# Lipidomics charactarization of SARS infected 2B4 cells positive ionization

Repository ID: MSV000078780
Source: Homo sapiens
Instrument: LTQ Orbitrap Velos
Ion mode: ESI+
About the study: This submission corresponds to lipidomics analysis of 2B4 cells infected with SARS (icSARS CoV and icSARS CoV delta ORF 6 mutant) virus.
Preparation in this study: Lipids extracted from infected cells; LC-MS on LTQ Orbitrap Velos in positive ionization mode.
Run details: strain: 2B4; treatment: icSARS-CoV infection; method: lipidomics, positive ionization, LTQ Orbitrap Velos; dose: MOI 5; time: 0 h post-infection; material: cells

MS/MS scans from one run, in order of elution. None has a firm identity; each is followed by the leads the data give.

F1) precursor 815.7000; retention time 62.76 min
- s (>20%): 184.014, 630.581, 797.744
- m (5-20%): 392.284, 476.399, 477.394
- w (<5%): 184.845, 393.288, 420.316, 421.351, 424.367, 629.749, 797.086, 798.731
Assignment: Best ion formula, uncertain: C47H96N2O6P+.

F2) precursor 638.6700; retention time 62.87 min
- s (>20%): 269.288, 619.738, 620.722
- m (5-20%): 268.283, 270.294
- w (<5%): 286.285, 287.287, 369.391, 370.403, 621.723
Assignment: Reads as inorganic or metal-containing ion. A better scan would help confirm this. Confidence 0.78.

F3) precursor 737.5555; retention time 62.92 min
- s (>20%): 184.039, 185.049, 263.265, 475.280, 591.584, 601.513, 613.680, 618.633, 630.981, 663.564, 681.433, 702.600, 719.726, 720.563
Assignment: Best ion formula, uncertain: C42H78N2O6P+. A better scan would help confirm this. Some main peaks are unassigned, so the spectrum may be mixed.

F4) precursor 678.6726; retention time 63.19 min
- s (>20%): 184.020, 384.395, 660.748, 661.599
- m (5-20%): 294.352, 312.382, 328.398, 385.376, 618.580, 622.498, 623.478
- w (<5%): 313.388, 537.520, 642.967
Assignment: Best ion formula, uncertain: C44H88NO3+. A better scan would help confirm this.

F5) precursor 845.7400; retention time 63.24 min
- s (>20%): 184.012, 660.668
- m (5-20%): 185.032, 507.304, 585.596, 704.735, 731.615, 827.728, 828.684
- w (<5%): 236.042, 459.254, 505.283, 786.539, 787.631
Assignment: A weak lead: SM 44:0;O2, C49H101N2O6P, [M+H]+. A better scan would help confirm this. Confidence 0.51.

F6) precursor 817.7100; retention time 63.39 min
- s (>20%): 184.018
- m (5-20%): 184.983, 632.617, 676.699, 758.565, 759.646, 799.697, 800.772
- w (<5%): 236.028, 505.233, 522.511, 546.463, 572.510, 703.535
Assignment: Best ion formula, uncertain: C47H98N2O6P+. A better scan would help confirm this.

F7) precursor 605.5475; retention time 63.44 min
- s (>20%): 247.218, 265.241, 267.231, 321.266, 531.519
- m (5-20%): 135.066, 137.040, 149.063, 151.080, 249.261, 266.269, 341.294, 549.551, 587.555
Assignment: Best ion formula, uncertain: C39H73O4+. A better scan would help confirm this.

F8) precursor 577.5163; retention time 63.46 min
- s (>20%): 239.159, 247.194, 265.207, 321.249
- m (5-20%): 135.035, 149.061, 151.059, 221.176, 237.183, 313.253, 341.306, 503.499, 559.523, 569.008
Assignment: Best ion formula, uncertain: C37H69O4+. A better scan would help confirm this.

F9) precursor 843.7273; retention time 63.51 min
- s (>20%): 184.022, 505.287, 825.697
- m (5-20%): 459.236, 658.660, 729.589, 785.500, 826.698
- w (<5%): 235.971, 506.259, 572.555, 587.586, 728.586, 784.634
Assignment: Best ion formula, uncertain: C49H100N2O6P+. A better scan would help confirm this. Some main peaks are unassigned, so the spectrum may be mixed.

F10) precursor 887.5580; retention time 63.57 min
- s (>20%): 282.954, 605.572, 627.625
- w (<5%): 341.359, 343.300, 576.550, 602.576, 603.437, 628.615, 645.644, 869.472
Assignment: Best ion formula, uncertain: C47H84O13P+. A better scan would help confirm this.

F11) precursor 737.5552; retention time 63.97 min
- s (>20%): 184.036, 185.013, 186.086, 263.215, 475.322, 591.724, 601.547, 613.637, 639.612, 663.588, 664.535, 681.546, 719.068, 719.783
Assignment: Best ion formula, uncertain: C42H78N2O6P+. A better scan would help confirm this.

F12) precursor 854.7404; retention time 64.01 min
- s (>20%): 553.478 [C34H65O5+], 579.568 [C38H75O3+]
- m (5-20%): 581.497, 837.636
- w (<5%): 580.269, 655.603
Assignment: Best ion formula, uncertain: C51H100NO8+.

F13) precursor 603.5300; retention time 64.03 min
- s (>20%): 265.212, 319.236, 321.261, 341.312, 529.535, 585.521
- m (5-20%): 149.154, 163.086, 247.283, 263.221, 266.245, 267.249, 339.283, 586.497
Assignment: Best ion formula, uncertain: C39H71O4+. A better scan would help confirm this.

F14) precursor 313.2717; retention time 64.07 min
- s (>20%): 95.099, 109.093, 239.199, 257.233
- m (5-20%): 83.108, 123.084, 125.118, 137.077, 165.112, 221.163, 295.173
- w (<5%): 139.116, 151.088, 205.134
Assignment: Best ion formula, uncertain: C19H37O3+. Some main peaks are unassigned, so the spectrum may be mixed.

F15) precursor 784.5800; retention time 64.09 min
- s (>20%): 184.030, 725.537
- m (5-20%): 185.006, 599.621, 601.542, 724.557 [C42H79NO6P+]
- w (<5%): 390.269, 392.343, 511.492, 600.582, 643.665, 697.597, 766.662, 767.662
Assignment: Best ion formula, uncertain: C44H83NO8P+. Confidence 0.58.

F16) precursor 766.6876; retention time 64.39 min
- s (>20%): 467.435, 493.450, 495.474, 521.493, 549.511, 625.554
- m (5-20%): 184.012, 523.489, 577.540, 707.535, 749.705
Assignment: Best ion formula, uncertain: C47H92NO6+. A better scan would help confirm this.

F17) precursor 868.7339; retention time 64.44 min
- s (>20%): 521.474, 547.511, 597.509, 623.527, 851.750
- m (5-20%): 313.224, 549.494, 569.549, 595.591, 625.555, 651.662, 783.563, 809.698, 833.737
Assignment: Best ion formula, uncertain: C55H98NO6+.

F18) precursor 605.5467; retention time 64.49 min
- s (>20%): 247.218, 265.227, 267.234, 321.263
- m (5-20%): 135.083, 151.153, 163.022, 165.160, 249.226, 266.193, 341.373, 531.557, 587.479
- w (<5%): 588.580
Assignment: Composition C39H73O4+; not identified further. A better scan would help confirm this.

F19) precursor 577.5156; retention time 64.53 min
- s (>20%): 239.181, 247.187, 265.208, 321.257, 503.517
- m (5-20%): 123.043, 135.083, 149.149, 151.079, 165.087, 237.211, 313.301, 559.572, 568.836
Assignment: Best ion formula, uncertain: C37H69O4+. A better scan would help confirm this.

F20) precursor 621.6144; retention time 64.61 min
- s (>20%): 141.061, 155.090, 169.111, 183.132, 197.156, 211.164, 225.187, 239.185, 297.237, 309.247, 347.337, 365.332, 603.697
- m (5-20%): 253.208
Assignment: Best ion formula, uncertain: C41H81O3+. A better scan would help confirm this. Some main peaks are unassigned, so the spectrum may be mixed.

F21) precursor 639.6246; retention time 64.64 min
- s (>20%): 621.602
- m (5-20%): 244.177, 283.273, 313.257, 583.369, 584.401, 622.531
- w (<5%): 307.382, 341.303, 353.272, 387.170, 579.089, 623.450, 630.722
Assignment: Best ion formula, uncertain: C41H83O4+. A better scan would help confirm this. Some main peaks are unassigned, so the spectrum may be mixed.

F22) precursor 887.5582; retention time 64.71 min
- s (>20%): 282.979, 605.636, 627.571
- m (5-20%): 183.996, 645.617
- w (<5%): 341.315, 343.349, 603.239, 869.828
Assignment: Composition C45H85NaO13P+; not identified further. A better scan would help confirm this.

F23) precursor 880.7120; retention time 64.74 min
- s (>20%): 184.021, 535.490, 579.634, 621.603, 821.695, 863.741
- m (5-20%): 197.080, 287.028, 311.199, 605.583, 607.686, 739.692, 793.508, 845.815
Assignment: Best ion formula, uncertain: C52H99NO7P+. A better scan would help confirm this.

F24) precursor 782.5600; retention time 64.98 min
- s (>20%): 184.009, 723.516
- m (5-20%): 509.477, 523.468, 537.524 [C35H69O3+], 599.517
- w (<5%): 408.426, 627.614, 641.685, 724.475
Assignment: Best ion formula, uncertain: C42H82NNaO8P+. A better scan would help confirm this. Confidence 0.82.

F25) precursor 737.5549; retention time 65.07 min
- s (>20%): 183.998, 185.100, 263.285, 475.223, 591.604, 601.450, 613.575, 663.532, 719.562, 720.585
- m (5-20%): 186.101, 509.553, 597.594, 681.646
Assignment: Best ion formula, uncertain: C42H78N2O6P+. A better scan would help confirm this. Some main peaks are unassigned, so the spectrum may be mixed.

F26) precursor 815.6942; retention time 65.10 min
- s (>20%): 184.029, 630.585, 797.700
- m (5-20%): 757.651 [C44H90N2O5P+], 799.711
- w (<5%): 185.033, 629.610, 661.725, 674.641, 675.574, 756.523, 798.771
Assignment: Best ion formula, uncertain: C47H96N2O6P+. A better scan would help confirm this. Confidence 0.77.

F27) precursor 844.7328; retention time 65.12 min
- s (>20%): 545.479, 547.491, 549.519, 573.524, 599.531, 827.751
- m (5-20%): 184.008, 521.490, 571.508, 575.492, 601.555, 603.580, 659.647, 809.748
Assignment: Best ion formula, uncertain: C53H98NO6+.

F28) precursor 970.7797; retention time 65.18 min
- s (>20%): 625.552 [C42H73O3+], 953.820
- m (5-20%): 313.250 [C22H33O+], 623.537 [C42H71O3+], 627.564, 649.566 [C48H73+], 697.552 [C48H73O3+]
- w (<5%): 293.182, 311.208, 339.291, 671.553, 935.807
Assignment: Best ion formula, uncertain: C63H104NO6+.

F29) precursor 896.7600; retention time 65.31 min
- s (>20%): 549.524 [C39H67N+•], 550.519 [C35H68NO3+], 551.521, 599.512, 879.760 [C57H101NO5+•]
- m (5-20%): 596.503 [C39H66NO3+], 597.495, 623.547, 625.540, 650.556, 651.558, 861.781
- w (<5%): 311.271 [C23H35+], 312.197
Assignment: Best ion formula, uncertain: C57H102NO6+. A better scan would help confirm this. Confidence 0.68.
